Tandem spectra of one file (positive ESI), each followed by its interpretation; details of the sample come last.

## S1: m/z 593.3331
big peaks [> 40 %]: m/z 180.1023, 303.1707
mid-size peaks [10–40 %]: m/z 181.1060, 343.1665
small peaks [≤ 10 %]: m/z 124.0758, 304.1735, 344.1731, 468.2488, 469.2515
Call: [M+H]+ of C33H44N4O6; best candidate, uncertain: Urobilinogen, CCC1=C(C)C(Cc2[nH]c(Cc3[nH]c(CC4NC(=O)C(C)=C4CC)c(C)c3CCC(=O)O)c(CCC(=O)O)c2C)NC1=O. Class: Tetrapyrroles and derivatives. Estimated probability 0.65. Retention time: 342 s.
Annotated peaks: 124.0758 C7H10NO+; 180.1023 C10H14NO2+; 303.1707 C17H23N2O3+; 343.1665 C19H23N2O4+; 468.2488 C26H34N3O5+ (loss of C7H11NO)
Chance of each structure for C33H44N4O6 [M+H]+: Urobilinogen, CCC1=C(C)C(Cc2[nH]c(Cc3[nH]c(CC4NC(=O)C(C)=C4CC)c(C)c3CCC(=O)O)c(CCC(=O)O)c2C)NC1=O (65%); CCC1=C(C)C(Cc2[nH]c(Cc3[nH]c(CC4NC(=O)C(CC)=C4C)c(C)c3CCC(=O)O)c(CCC(=O)O)c2C)NC1=O (6%); none of these (29%)

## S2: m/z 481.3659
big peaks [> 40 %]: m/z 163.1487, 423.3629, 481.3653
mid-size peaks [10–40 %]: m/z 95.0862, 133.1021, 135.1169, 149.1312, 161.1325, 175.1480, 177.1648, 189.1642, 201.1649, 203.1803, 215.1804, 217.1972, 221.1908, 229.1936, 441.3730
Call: Ion C30H50NaO3+, likely [M+Na]+ of C30H50O3; structure open. Estimated probability 0.87. Retention time: 451 s.
Annotated peaks: 95.0862 C7H11+; 133.1021 C10H13+; 135.1169 C10H15+; 161.1325 C12H17+; 163.1487 C12H19+; 175.1480 C13H19+; 177.1648 C13H21+; 189.1642 C14H21+; 201.1649 C15H21+; 203.1803 C15H23+; 215.1804 C16H23+; 221.1908 C15H25O+; 423.3629 C30H47O+ (loss of H3NaO2); 481.3653 precursor

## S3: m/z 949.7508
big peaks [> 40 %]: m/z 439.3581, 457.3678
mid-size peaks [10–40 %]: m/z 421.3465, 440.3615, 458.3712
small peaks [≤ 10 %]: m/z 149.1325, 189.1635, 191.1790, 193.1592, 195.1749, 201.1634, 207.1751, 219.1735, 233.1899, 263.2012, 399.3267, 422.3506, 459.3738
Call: Tentative composition C60H101O8+. Estimated probability 0.75. Retention time: 401 s.
Annotated peaks: 149.1325 C11H17+; 189.1635 C14H21+; 191.1790 C14H23+; 193.1592 C13H21O+; 195.1749 C13H23O+; 201.1634 C15H21+; 207.1751 C14H23O+; 233.1899 C16H25O+; 263.2012 C17H27O2+; 399.3267 C27H43O2+; 421.3465 C30H45O+; 439.3581 C30H47O2+; 457.3678 C30H49O3+

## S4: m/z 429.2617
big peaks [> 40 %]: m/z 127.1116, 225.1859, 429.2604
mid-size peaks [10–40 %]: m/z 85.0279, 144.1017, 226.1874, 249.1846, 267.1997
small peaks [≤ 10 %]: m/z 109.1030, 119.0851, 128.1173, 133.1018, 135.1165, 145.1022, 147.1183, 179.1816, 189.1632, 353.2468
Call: Tentative composition C24H38NaO5+. Estimated probability 0.67. Retention time: 313 s.
Annotated peaks: 85.0279 C4H5O2+; 119.0851 C9H11+; 127.1116 C8H15O+; 133.1018 C10H13+; 135.1165 C10H15+; 189.1632 C14H21+; 225.1859 C14H25O2+; 249.1846 C16H25O2+ (loss of C8H13NaO3); 429.2604 precursor

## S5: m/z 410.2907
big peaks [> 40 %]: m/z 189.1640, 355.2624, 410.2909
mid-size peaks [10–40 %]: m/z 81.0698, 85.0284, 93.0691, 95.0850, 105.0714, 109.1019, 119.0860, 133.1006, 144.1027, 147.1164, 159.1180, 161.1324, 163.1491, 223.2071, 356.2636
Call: Ion C23H40NO5+, likely [M+H]+ of C23H39NO5; structure open. Estimated probability 0.76. Retention time: 343 s.
Annotated peaks: 81.0698 C6H9+; 85.0284 C4H5O2+; 93.0691 C7H9+; 95.0850 C7H11+; 109.1019 C8H13+; 119.0860 C9H11+; 133.1006 C10H13+; 144.1027 C7H14NO2+; 147.1164 C11H15+; 159.1180 C12H15+; 161.1324 C12H17+; 163.1491 C12H19+; 189.1640 C14H21+; 223.2071 C15H27O+ (loss of C8H13NO4); 410.2909 precursor

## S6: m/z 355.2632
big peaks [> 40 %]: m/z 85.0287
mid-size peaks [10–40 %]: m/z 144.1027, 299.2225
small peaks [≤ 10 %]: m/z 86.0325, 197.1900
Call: The ion is C24H35O2+. Class: Steroids and steroid derivatives. This scan alone may not settle the call. Estimated probability 0.98. Retention time: 360 s.
Annotated peaks: 85.0287 C4H5O2+; 197.1900 C13H25O+ (loss of C11H10O)
Chance of each structure: 12-Ketolithocholic acid, CC(CCC(=O)O)C1CCC2C3CCC4CC(O)CCC4(C)C3CC(=O)C12C as [M+H-2H2O]+ (43%); CC(C=CC(=O)O)C1CCC2C3CCC4CCCCC4(C)C3CC(=O)C12C as [M+H-H2O]+ (8%); 7beta-Hydroxy-12-oxo-5beta-cholan-24-oic Acid, CC(CCC(=O)O)C1CCC2C3C(O)CC4CCCCC4(C)C3CC(=O)C12C as [M+H-2H2O]+ (5%); CC(CCC(=O)O)C1CCC2C3=CCC4C=CCCC4(C)C3C=CC21C as [M+H]+ (3%); none of these (41%)

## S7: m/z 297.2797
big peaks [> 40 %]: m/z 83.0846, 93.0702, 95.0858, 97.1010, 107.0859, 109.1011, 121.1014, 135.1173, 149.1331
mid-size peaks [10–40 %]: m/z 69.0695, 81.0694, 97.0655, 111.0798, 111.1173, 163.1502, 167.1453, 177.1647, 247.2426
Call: Ion C19H37O2+, likely [M+H]+ of C19H36O2; structure open. Class: Fatty Acyls. Estimated probability 0.82. Retention time: 501 s.
Annotated peaks: 69.0695 C5H9+; 81.0694 C6H9+; 93.0702 C7H9+; 95.0858 C7H11+; 97.0655 C6H9O+; 97.1010 C7H13+; 107.0859 C8H11+ (loss of C11H26O2); 109.1011 C8H13+ (loss of C11H24O2); 111.0798 C7H11O+ (loss of C12H26O); 111.1173 C8H15+ (loss of C11H22O2); 121.1014 C9H13+ (loss of C10H24O2); 135.1173 C10H15+ (loss of C9H22O2); 149.1331 C11H17+ (loss of C8H20O2); 247.2426 C18H31+ (loss of CH6O2)

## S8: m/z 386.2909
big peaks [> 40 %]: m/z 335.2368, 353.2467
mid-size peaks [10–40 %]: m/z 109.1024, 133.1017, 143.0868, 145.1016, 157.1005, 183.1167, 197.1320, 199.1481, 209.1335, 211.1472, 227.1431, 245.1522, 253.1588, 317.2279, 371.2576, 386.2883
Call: Tentative composition C21H40NO5+. This scan alone may not settle the call. Much of the strong signal is not assigned to this ion. Retention time: 313 s.

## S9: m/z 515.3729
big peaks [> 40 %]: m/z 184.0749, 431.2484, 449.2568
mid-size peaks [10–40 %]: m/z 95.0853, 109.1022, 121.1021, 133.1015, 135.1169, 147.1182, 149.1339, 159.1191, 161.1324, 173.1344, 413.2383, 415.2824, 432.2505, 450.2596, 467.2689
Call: By mass alone: 161.1324 C12H17+, 135.1169 C10H15+, 133.1015 C10H13+, 121.1021 C9H13+, 109.1022 C8H13+, 95.0853 C7H11+. Retention time: 375 s.

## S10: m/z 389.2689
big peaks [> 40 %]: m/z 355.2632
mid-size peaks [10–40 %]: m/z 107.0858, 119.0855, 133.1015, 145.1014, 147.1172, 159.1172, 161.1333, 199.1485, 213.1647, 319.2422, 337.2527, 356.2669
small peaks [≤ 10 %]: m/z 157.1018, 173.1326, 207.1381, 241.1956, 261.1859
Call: The ion is C24H37O4+. Retention time: 294 s.

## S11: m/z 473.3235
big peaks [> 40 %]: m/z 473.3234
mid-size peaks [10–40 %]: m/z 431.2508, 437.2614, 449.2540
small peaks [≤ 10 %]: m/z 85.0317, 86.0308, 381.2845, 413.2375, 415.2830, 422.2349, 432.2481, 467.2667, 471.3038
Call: Ion C27H46NaO5+, likely [M+Na]+ of C27H46O5; structure open. Retention time: 383 s.

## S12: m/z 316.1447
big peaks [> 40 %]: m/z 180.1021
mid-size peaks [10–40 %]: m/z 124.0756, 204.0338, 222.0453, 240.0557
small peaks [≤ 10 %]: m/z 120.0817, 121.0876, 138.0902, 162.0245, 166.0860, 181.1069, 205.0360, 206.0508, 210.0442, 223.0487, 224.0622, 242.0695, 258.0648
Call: Likely calcium adduct ion: CaC13H26NO5+. Estimated probability 0.51. Retention time: 340 s.

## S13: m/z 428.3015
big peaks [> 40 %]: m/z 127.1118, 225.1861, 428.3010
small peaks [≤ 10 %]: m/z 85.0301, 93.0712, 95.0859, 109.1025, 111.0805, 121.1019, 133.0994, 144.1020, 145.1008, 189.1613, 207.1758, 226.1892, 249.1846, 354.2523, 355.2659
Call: Tentative composition C23H42NO6+. This scan alone may not settle the call. Estimated probability 0.85. Retention time: 314 s.
Annotated peaks: 95.0859 C7H11+; 111.0805 C7H11O+; 121.1019 C9H13+; 127.1118 C8H15O+; 144.1020 C7H14NO2+; 145.1008 C11H13+; 207.1758 C14H23O+; 225.1861 C14H25O2+; 249.1846 C16H25O2+ (loss of C7H17NO4); 428.3010 precursor

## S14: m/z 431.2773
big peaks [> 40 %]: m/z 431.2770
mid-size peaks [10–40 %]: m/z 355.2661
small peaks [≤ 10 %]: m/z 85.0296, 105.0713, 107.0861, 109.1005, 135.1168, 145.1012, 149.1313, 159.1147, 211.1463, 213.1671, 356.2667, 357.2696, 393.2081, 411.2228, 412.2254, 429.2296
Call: The ion is C24H40NaO5+. This scan alone may not settle the call. Retention time: 331 s.

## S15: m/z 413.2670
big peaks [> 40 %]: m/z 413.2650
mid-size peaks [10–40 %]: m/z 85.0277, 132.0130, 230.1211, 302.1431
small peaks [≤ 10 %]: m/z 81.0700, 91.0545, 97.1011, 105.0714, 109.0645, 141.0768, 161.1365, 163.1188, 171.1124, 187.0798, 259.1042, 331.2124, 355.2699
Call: Tentative composition C24H38NaO4+. This scan alone may not settle the call. Retention time: 306 s.

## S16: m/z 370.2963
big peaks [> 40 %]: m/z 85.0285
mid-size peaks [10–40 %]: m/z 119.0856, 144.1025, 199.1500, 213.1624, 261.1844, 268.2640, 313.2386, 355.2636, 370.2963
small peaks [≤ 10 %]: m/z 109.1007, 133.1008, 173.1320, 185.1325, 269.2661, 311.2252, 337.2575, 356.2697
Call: Tentatively the lipid CAR 14:1 (C21H40NO4, [M]+). Estimated probability 0.55. Retention time: 365 s.
Annotated peaks: 85.0285 C4H5O2+; 109.1007 C8H13+; 119.0856 C9H11+; 133.1008 C10H13+; 144.1025 C7H14NO2+; 173.1320 C13H17+ (loss of C8H23NO4); 185.1325 C14H17+ (loss of C7H23NO4); 268.2640 C17H34NO+ (loss of C4H6O3); 313.2386 C18H33O4+ (loss of C3H7N); 370.2963 precursor

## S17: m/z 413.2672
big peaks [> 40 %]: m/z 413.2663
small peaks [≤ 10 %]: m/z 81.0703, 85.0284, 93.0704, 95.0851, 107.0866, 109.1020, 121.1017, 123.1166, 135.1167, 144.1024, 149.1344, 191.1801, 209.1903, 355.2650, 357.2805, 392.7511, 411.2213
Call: Tentatively 12-Ketolithocholic acid, CC(CCC(=O)O)C1CCC2C3CCC4CC(O)CCC4(C)C3CC(=O)C12C or a related isomer (C24H38O4, [M+Na]+). Class: Steroids and steroid derivatives. Estimated probability 0.64. Retention time: 358 s.
Annotated peaks: 81.0703 C6H9+; 85.0284 C4H5O2+; 93.0704 C7H9+; 95.0851 C7H11+; 107.0866 C8H11+; 109.1020 C8H13+; 121.1017 C9H13+; 123.1166 C9H15+; 135.1167 C10H15+; 191.1801 C14H23+; 209.1903 C14H25O+; 355.2650 C24H35O2+ (loss of H3NaO2); 413.2663 precursor
Chance of each structure for C24H38O4 [M+Na]+: 12-Ketolithocholic acid, CC(CCC(=O)O)C1CCC2C3CCC4CC(O)CCC4(C)C3CC(=O)C12C (46%); CC(CCC(=O)O)C1CCC2C3CC(=O)C4CC(O)CCC4(C)C3CCC12C (6%); 3a,7k-chenodeoxy-cholic-acid, CC(CCC(=O)O)C1CCC2C3C(=O)CC4CC(O)CCC4(C)C3CCC12C (5%); 7beta-Hydroxy-12-oxo-5beta-cholan-24-oic Acid, CC(CCC(=O)O)C1CCC2C3C(O)CC4CCCCC4(C)C3CC(=O)C12C (4%); 3beta-Hydroxy-11-oxo-5beta-cholan-24-oic Acid, CC(CCC(=O)O)C1CCC2C3CCC4CC(O)CCC4(C)C3C(=O)CC12C (4%); none of these (35%)

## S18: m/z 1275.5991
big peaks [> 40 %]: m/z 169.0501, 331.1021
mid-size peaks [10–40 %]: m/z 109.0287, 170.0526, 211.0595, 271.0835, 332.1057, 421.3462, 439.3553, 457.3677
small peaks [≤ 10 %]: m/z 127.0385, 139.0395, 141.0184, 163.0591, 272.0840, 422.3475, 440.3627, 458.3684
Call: [M+H]+ of C61H94O28; probably Soyasaponin Af, CC(=O)OCC1OC(OC2C(O)COC(OC3C(O)C(C)(C)CC4C5=CCC6C7(C)CCC(OC8OC(C(=O)O)C(O)C(O)C8OC8OC(CO)C(O)C(O)C8O)C(C)(CO)C7CCC6(C)C5(C)CCC43C)C2O)C(OC(C)=O)C(OC(C)=O)C1OC(C)=O or a near isomer. Class: Organooxygen compounds. Estimated probability 0.78. Retention time: 321 s.
Annotated peaks: 109.0287 C6H5O2+; 127.0385 C6H7O3+; 139.0395 C7H7O3+; 141.0184 C6H5O4+; 169.0501 C8H9O4+; 211.0595 C10H11O5+; 331.1021 C14H19O9+; 421.3462 C30H45O+; 457.3677 C30H49O3+
Chance of each structure for C61H94O28 [M+H]+: Soyasaponin Af, CC(=O)OCC1OC(OC2C(O)COC(OC3C(O)C(C)(C)CC4C5=CCC6C7(C)CCC(OC8OC(C(=O)O)C(O)C(O)C8OC8OC(CO)C(O)C(O)C8O)C(C)(CO)C7CCC6(C)C5(C)CCC43C)C2O)C(OC(C)=O)C(OC(C)=O)C1OC(C)=O (78%); none of these (22%)

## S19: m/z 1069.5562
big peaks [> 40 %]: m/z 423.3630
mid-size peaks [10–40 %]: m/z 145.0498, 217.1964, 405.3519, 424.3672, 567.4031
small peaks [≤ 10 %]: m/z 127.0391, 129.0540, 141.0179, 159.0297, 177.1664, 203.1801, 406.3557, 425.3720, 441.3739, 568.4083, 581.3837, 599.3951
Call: [M+H]+ of C54H84O21; probably Soyasaponin bg, CC1=C(O)C(=O)CC(OC2CC(C)(C)CC3C4=CCC5C6(C)CCC(OC7OC(C(=O)O)C(O)C(O)C7OC7OC(CO)C(O)C(O)C7OC7OC(C)C(O)C(O)C7O)C(C)(CO)C6CCC5(C)C4(C)CCC23C)O1 or a near isomer. Estimated probability 0.72. Retention time: 350 s.
Annotated peaks: 127.0391 C6H7O3+; 129.0540 C6H9O3+; 141.0179 C6H5O4+; 145.0498 C6H9O4+; 159.0297 C6H7O5+; 203.1801 C15H23+; 217.1964 C16H25+; 405.3519 C30H45+; 423.3630 C30H47O+; 441.3739 C30H49O2+; 599.3951 C36H55O7+
Chance of each structure for C54H84O21 [M+H]+: Soyasaponin bg, CC1=C(O)C(=O)CC(OC2CC(C)(C)CC3C4=CCC5C6(C)CCC(OC7OC(C(=O)O)C(O)C(O)C7OC7OC(CO)C(O)C(O)C7OC7OC(C)C(O)C(O)C7O)C(C)(CO)C6CCC5(C)C4(C)CCC23C)O1 (72%); none of these (28%)

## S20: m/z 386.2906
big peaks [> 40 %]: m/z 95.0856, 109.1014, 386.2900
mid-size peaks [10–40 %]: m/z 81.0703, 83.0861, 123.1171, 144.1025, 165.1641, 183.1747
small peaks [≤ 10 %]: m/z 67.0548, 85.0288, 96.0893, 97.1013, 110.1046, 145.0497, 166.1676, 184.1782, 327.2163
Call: Ion C21H40NO5+, likely [M+H]+ of C21H39NO5; structure open. Estimated probability 0.85. Retention time: 335 s.
Annotated peaks: 67.0548 C5H7+; 81.0703 C6H9+; 83.0861 C6H11+; 85.0288 C4H5O2+; 95.0856 C7H11+; 97.1013 C7H13+; 109.1014 C8H13+; 123.1171 C9H15+; 144.1025 C7H14NO2+; 145.0497 C6H9O4+; 165.1641 C12H21+; 183.1747 C12H23O+; 327.2163 C18H31O5+ (loss of C3H9N); 386.2900 precursor

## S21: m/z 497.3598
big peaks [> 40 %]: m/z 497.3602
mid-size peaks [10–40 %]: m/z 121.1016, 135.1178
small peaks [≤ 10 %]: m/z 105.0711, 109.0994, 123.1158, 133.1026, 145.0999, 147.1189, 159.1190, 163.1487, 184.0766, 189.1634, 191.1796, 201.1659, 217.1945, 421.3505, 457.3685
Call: By mass alone: 163.1487 C12H19+, 135.1178 C10H15+, 121.1016 C9H13+. Retention time: 402 s.

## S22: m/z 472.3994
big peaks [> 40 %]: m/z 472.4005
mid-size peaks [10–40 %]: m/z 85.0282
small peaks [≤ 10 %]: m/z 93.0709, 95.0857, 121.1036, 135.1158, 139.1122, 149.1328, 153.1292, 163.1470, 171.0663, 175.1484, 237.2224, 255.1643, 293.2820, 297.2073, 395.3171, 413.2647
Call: Tentative composition C27H54NO5+. Retention time: 370 s.

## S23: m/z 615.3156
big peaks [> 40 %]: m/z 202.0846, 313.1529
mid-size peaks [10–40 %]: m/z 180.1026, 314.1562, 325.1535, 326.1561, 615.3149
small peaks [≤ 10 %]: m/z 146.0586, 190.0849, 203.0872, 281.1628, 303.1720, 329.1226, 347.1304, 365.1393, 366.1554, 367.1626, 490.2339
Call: [M+Na]+ of C33H44N4O6; best candidate, uncertain: Urobilinogen, CCC1=C(C)C(Cc2[nH]c(Cc3[nH]c(CC4NC(=O)C(C)=C4CC)c(C)c3CCC(=O)O)c(CCC(=O)O)c2C)NC1=O. Class: Tetrapyrroles and derivatives. Estimated probability 0.55. Retention time: 341 s.
Annotated peaks: 146.0586 C7H9NNaO+; 180.1026 C10H14NO2+; 202.0846 C10H13NNaO2+; 325.1535 C17H22N2NaO3+; 329.1226 C14H18N4NaO4+; 615.3149 precursor
Chance of each structure for C33H44N4O6 [M+Na]+: Urobilinogen, CCC1=C(C)C(Cc2[nH]c(Cc3[nH]c(CC4NC(=O)C(C)=C4CC)c(C)c3CCC(=O)O)c(CCC(=O)O)c2C)NC1=O (55%); CCC1=C(C)C(Cc2[nH]c(Cc3[nH]c(CC4NC(=O)C(CC)=C4C)c(C)c3CCC(=O)O)c(CCC(=O)O)c2C)NC1=O (16%); none of these (29%)

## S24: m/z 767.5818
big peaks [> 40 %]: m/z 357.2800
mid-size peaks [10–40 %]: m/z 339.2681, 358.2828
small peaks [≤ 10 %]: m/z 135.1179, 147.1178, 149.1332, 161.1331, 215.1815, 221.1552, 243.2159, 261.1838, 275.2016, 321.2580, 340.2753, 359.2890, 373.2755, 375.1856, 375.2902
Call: Tentatively CC(CCC(=O)OC1CCC2(C)C(CCC3C2CC(O)C2(C)C(C(C)CCC(=O)O)CCC32)C1)C1CCC2C3CCC4CC(O)CCC4(C)C3CC(O)C12C or a related isomer (C48H78O7, [M+H]+). Class: Steroids and steroid derivatives. Estimated probability 0.52. Retention time: 356 s.
Annotated peaks: 221.1552 C14H21O2+; 321.2580 C24H33+; 339.2681 C24H35O+; 357.2800 C24H37O2+; 375.2902 C24H39O3+
Chance of each structure for C48H78O7 [M+H]+: CC(CCC(=O)OC1CCC2(C)C(C1)CC(O)C1C2CCC2(C)C(C(C)CCC(=O)O)CCC12)C1CCC2C3C(O)CC4CC(O)CCC4(C)C3CCC12C (12%); CC(CCC(=O)OC1CCC2(C)C(CCC3C2CC(O)C2(C)C(C(C)CCC(=O)O)CCC32)C1)C1CCC2C3CCC4CC(O)CCC4(C)C3CC(O)C12C (8%); CC(CCC(=O)O)C1CCC2C3C(O)CC4CC(OC(=O)CCC(C)C5CCC6C7CCC8CC(O)CCC8(C)C7CC(O)C56C)CCC4(C)C3CCC12C (3%); CC(CCC(=O)OC1CCC2(C)C(C1)CC(O)C1C2CCC2(C)C(C(C)CCC(=O)O)CCC12)C1CCC2C3CC(O)C4CC(O)CCC4(C)C3CCC12C (3%); CC(CCC(=O)OC1CC2CC(O)CCC2(C)C2CCC3(C)C(C(C)CCC(=O)O)CCC3C12)C1CCC2C3C(O)CC4CC(O)CCC4(C)C3CCC12C (3%); none of these (71%)

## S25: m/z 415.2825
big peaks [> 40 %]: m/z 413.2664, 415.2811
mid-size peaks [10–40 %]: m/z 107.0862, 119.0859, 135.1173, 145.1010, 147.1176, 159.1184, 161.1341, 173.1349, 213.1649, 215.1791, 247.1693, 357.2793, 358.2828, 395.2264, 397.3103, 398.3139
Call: The ion is C24H40NaO4+. Class: Steroids and steroid derivatives. Estimated probability 1.00. Retention time: 380 s.
Annotated peaks: 107.0862 C8H11+; 119.0859 C9H11+; 135.1173 C10H15+; 145.1010 C11H13+; 147.1176 C11H15+; 213.1649 C16H21+; 215.1791 C16H23+; 247.1693 C16H23O2+ (loss of C8H17NaO2); 357.2793 C24H37O2+ (loss of H3NaO2); 415.2811 precursor

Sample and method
Source: Acinonyx jubatus
Acquired on: maXis
Preparation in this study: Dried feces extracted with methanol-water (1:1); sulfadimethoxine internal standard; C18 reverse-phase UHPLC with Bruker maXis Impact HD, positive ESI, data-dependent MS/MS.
Treatment: original diet (Special Beef)
Method: C18 positive ESI maXis
Health: healthy
Material: feces
Study: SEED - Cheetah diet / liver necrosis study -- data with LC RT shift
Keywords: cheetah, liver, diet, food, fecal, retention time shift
